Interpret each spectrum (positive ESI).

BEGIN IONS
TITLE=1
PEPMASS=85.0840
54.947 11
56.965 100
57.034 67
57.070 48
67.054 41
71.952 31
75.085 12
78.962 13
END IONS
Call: Best ion formula, uncertain: C5H10N+. What was isolated is the M+1 isotope of that ion. Retention 587 s.

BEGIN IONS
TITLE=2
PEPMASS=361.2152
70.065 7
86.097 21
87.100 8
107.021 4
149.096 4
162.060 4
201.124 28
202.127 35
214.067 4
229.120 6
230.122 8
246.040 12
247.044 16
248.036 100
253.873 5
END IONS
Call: By mass alone: 86.097 C5H12N+, 70.065 C4H8N+. Possible markers: 86.097 (leucine or isoleucine immonium). Formula: undetermined. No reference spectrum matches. Retention 582 s.

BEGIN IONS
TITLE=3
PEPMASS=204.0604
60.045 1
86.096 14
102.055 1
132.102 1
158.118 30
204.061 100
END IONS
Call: Formula: undetermined. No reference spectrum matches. Retention 586 s.

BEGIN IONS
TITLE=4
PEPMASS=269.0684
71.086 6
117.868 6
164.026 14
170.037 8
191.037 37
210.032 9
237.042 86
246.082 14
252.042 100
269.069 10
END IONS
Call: Precursor loses NH3 to 252.042, CH4O to 237.042. Fragment formulas: 252.042 C12H11ClNO3+, 237.042 C11H10ClN2O2+, 191.037 C10H8ClN2+, 164.026 C9H7ClN+. Best ion formula, uncertain: C12H14ClN2O3+. (p = 0.78). Retention 588 s.

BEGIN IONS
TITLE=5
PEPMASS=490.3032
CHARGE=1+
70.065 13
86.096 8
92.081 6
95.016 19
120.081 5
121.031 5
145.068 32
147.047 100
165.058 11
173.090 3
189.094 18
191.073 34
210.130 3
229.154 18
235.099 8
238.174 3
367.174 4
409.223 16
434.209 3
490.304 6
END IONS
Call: By mass alone: 120.081 C8H10N+, 86.096 C5H12N+, 70.065 C4H8N+. Formula: undetermined. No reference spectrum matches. Retention 592 s.

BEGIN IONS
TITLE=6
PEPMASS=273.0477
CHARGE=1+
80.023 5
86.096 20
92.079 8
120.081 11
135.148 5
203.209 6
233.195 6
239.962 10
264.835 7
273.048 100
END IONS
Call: Composition C11H10N2NaO5+; not identified further. Another ion of the same compound would help confirm this. Retention 591 s.

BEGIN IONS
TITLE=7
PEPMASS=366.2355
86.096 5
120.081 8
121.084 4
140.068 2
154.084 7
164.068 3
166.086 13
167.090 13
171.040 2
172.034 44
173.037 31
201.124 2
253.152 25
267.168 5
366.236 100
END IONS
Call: Ion C17H33N3NaO4+, likely [M+Na]+ of C17H33N3O4; structure open. Another ion of the same compound would help confirm this. (p = 0.81). Retention 587 s.

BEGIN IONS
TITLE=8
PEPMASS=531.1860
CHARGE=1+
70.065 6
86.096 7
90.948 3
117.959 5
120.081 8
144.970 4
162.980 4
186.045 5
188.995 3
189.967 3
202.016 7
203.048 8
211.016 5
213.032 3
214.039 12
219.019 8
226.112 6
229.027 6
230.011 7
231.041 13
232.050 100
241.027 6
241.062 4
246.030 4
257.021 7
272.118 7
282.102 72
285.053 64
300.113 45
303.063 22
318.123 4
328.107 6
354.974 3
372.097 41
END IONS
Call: By mass alone: 120.081 C8H10N+, 86.096 C5H12N+, 70.065 C4H8N+. Formula: undetermined. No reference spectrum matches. Retention 586 s.

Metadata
Source: Homo sapiens
Run details: method: LC-MS/MS positive, data-dependent MS2 setting IE1; material: vaginal fluid
Title: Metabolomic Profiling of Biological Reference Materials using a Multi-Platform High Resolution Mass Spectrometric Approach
Tags: Metabolomics, Biofluid
